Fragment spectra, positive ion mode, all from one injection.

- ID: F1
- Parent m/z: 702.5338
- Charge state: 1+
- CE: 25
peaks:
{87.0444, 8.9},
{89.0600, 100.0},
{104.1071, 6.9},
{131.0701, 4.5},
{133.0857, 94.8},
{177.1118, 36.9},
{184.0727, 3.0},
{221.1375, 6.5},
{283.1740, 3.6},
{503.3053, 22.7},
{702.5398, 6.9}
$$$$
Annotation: Tentative composition C35H76NO12+. RT 1.9 min.
Candidates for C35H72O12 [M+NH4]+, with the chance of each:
- CCCCCCCCCCCCCOCCOCCOCCOCCOCCOCCOCCOCCOCCOCCOCCO (41%)
- none of these (59%)
Peak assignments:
- 702.5398: C35H76NO12+ (precursor)
- 503.3053: C22H47O12+
- 221.1375: C10H21O5+
- 177.1118: C8H17O4+
- 133.0857: C6H13O3+
- 131.0701: C6H11O3+
- 89.0600: C4H9O2+
- 87.0444: C4H7O2+

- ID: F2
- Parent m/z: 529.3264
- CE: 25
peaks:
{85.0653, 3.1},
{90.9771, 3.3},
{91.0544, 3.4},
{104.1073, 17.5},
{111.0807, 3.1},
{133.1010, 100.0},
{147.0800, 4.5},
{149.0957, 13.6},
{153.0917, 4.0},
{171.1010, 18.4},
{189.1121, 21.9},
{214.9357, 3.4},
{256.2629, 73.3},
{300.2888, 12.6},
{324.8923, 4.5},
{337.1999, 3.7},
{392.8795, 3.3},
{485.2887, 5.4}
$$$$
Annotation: Small ions: 149.0957 C10H13O+, 133.1010 C10H13+, 104.1073 C5H14NO+. RT 1.9 min.

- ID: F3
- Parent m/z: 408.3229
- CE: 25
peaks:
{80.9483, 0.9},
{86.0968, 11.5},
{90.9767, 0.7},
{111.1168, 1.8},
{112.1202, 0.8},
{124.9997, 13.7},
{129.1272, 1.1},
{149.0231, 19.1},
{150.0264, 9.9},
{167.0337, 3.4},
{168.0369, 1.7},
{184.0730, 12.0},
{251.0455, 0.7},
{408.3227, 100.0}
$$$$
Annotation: The ion is C21H47NO4P+. RT 1.9 min.
Peak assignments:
- 408.3227: C21H47NO4P+ (precursor)
- 184.0730: C5H15NO4P+
- 129.1272: C8H17O+
- 124.9997: C2H6O4P+
- 111.1168: C8H15+
- 86.0968: C5H12N+

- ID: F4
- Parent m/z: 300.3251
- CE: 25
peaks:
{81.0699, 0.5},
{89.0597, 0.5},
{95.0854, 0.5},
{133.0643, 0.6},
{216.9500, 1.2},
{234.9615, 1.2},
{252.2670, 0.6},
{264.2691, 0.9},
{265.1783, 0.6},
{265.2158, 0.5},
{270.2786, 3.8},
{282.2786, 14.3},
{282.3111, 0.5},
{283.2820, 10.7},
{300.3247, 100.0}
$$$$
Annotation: Tentative composition C19H42NO+. This spectrum alone may not be enough to confirm it. RT 1.9 min.

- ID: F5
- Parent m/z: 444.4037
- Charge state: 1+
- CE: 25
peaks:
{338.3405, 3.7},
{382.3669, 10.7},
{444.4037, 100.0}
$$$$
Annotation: The ion is C26H54NO4+. RT 1.9 min.
Candidates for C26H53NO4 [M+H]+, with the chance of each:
- CCCCCCCCC=CCCCCCCCCN(CCOCCO)CCOCCO (17%)
- none of these (83%)
Peak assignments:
- 444.4037: C26H54NO4+ (precursor)
- 382.3669: C24H48NO2+

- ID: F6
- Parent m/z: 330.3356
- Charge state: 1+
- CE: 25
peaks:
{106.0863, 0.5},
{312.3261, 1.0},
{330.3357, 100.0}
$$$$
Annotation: The ion is C20H44NO2+. RT 1.9 min.
Peak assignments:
- 330.3357: C20H44NO2+ (precursor)
- 312.3261: C20H42NO+

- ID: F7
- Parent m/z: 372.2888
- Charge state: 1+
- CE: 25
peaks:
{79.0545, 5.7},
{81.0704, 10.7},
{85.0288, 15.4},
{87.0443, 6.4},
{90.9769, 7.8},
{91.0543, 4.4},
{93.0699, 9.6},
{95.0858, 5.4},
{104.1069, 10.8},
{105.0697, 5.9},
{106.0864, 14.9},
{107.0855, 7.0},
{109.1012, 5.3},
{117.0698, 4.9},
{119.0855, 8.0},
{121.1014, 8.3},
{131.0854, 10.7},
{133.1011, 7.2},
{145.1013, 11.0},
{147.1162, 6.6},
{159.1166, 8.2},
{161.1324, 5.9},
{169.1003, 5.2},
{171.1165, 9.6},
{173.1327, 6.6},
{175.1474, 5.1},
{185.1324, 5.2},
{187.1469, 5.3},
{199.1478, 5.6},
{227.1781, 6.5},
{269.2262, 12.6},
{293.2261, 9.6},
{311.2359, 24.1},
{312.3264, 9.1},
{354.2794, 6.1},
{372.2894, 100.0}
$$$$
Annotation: The ion is C24H38NO2+. RT 1.9 min.
Peak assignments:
- 372.2894: C24H38NO2+ (precursor)
- 354.2794: C24H36NO+
- 293.2261: C22H29+
- 269.2262: C20H29+
- 199.1478: C15H19+
- 185.1324: C14H17+
- 175.1474: C13H19+
- 173.1327: C13H17+
- 171.1165: C13H15+
- 169.1003: C13H13+
- 161.1324: C12H17+
- 159.1166: C12H15+
- 147.1162: C11H15+
- 145.1013: C11H13+
- 133.1011: C10H13+
- 131.0854: C10H11+
- 121.1014: C9H13+
- 119.0855: C9H11+
- 117.0698: C9H9+
- 109.1012: C8H13+
- 107.0855: C8H11+
- 106.0864: C4H12NO2+
- 105.0697: C8H9+
- 104.1069: C5H14NO+
- 95.0858: C7H11+
- 93.0699: C7H9+
- 91.0543: C7H7+
- 87.0443: C4H7O2+
- 85.0288: C4H5O2+
- 81.0704: C6H9+
- 79.0545: C6H7+

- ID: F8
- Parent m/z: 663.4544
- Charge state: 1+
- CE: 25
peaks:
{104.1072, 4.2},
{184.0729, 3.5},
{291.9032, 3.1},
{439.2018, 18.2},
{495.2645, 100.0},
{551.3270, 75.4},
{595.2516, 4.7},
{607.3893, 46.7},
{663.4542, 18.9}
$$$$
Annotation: The ion is C42H64O4P+. RT 1.9 min.

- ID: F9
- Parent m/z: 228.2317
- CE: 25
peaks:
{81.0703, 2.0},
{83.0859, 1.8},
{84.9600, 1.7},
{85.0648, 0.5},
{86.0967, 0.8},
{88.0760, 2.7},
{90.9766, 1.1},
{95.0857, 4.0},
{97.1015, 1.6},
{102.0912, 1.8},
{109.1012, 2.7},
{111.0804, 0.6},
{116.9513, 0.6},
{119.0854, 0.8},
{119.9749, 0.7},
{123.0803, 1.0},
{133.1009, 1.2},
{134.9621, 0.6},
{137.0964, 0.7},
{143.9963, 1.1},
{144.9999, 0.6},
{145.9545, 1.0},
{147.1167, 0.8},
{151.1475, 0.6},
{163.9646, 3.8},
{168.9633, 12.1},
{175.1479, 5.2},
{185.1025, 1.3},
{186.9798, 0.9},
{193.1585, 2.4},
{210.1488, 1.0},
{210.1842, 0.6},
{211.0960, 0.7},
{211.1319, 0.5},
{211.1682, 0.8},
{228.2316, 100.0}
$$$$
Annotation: Ion C14H30NO+, likely [M+H]+ of C14H29NO; structure open. RT 1.9 min.

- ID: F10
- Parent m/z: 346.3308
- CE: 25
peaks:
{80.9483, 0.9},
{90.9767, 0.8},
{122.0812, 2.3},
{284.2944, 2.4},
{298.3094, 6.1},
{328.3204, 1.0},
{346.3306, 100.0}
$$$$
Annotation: Ion C20H44NO3+, likely [M+H]+ of C20H43NO3; structure open. RT 1.9 min.

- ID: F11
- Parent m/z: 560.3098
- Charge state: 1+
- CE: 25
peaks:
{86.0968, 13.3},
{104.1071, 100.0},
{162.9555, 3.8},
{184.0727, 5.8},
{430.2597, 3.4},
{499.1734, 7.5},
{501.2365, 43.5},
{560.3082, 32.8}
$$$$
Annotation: Probably LPC 18:1, C26H52NO7P, as [M+K]+. RT 2.0 min.
Peak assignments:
- 560.3082: C26H52KNO7P+ (precursor)
- 501.2365: C23H43KO7P+
- 104.1071: C5H14NO+
- 86.0968: C5H12N+

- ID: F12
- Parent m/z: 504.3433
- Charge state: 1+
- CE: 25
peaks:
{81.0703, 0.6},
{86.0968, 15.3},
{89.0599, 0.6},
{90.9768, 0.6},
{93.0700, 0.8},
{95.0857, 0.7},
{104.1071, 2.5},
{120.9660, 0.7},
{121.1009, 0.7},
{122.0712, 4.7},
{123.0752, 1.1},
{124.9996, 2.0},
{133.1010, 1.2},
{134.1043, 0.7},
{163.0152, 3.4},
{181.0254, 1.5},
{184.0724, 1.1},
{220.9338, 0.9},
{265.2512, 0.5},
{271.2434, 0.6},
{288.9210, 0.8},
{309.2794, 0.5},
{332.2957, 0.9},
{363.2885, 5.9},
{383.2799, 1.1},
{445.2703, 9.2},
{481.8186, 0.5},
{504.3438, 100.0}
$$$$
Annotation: Ion C28H47N4O2S+, likely [M]+ of C28H47N4O2S; structure open. Likely class: Diazines. The selected precursor is its M+1 isotope peak. RT 2.0 min.

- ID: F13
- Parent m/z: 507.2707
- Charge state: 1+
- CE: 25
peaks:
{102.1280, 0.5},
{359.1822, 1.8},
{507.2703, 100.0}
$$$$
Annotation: Likely CCCc1ccc(C2OC(C(O)CO)C3OC(c4ccc(CCC)cc4)OC(CCC)C3O2)cc1 (C29H40O6, [M+Na]+). Another ion of the same compound would help confirm this. RT 2.0 min.
Peak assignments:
- 507.2703: C29H40NaO6+ (precursor)
- 359.1822: C19H28NaO5+

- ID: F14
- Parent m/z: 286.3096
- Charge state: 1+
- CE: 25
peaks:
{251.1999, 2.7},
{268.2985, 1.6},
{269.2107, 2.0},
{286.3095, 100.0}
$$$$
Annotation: The ion is C18H40NO+. A better scan would help confirm this. RT 2.0 min.

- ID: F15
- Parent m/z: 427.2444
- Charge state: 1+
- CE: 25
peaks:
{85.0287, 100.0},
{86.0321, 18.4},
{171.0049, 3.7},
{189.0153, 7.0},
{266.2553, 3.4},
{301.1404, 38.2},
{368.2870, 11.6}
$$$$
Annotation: Ion C24H36NaO5+, likely [M+Na]+ of C24H36O5; structure open. The spectrum may be mixed. RT 2.0 min.
Candidates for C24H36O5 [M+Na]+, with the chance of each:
- 2-O-octanoyl 1-O-octyl benzene-1,2-dicarboxylate, CCCCCCCCOC(=O)c1ccccc1C(=O)OC(=O)CCCCCCC (18%)
- none of these (82%)
Peak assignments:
- 301.1404: C16H22NaO4+
- 189.0153: C8H6NaO4+
- 85.0287: C4H5O2+

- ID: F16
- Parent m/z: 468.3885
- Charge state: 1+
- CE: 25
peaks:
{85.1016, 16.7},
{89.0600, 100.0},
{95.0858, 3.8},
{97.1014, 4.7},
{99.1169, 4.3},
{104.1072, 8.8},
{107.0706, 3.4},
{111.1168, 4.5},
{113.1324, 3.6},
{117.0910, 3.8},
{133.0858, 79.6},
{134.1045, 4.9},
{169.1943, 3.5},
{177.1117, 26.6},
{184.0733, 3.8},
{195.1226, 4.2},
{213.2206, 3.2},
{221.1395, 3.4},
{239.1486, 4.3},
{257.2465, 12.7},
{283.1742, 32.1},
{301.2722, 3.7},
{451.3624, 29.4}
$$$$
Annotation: Ion C24H54NO7+, likely [M+NH4]+ of C24H50O7; structure open. Likely class: Organooxygen compounds. RT 2.0 min.
Candidates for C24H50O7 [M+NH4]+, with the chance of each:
- Hexaethylene glycol monododecyl ether, CCCCCCCCCCCCOCCOCCOCCOCCOCCOCCO (38%)
- CCCCCCCCCCC(C)OCCOCCOCCOCCOCCOCCO (in silico) (5%)
- none of these (57%)
Peak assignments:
- 451.3624: C24H51O7+
- 239.1486: C10H23O6+
- 195.1226: C8H19O5+
- 111.1168: C8H15+
- 99.1169: C7H15+
- 97.1014: C7H13+
- 85.1016: C6H13+

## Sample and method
Organism or sample type: Homo sapiens
Instrument: ABI Sciex 6600 TripleTOF
Strain: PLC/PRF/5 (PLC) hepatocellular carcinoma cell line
Genotype: circLARP2 knockout
Material: Cultured cells
Sample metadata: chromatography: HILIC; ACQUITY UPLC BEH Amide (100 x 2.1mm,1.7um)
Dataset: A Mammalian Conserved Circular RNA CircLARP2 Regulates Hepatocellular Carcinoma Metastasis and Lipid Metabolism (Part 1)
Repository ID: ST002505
